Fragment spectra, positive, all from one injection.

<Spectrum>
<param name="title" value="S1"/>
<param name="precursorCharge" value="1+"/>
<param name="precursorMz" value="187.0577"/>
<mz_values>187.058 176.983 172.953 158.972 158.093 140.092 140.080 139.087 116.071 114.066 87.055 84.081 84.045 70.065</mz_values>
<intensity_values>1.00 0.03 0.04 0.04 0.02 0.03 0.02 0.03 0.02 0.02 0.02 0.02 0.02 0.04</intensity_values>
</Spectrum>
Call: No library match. No confident formula. Fragments with one fitting formula: 114.066 C4H8N3O+, 84.045 C4H6NO+. Commonly read as 84.045 (glutamate or glutamine fragment), though other structures fit. Observed at 17 s.

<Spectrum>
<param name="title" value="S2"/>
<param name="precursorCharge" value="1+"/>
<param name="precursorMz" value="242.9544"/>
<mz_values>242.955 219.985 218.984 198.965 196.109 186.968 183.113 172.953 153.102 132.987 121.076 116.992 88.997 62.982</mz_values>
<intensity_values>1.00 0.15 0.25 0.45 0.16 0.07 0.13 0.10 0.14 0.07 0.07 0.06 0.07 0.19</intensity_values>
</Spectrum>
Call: Best ion formula, uncertain: C5H8O5PS2+. This ion alone may not settle the call. Observed at 17 s.

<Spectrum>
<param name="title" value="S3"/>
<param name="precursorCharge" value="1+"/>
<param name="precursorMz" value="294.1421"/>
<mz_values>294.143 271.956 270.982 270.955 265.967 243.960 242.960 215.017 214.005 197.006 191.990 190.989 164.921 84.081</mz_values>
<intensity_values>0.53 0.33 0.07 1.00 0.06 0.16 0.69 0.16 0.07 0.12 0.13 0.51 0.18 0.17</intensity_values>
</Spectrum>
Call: The ion is C12H21N3NaO4+. This ion alone may not settle the call. Some main peaks are unassigned, so the spectrum may be mixed. Observed at 17 s.

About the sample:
Species: Homo sapiens
Acquired on: Q Exactive
Sample: swab type: S1; material: feces; extract: 100% water; method: C18 RP-UHPLC Q Exactive positive
Project: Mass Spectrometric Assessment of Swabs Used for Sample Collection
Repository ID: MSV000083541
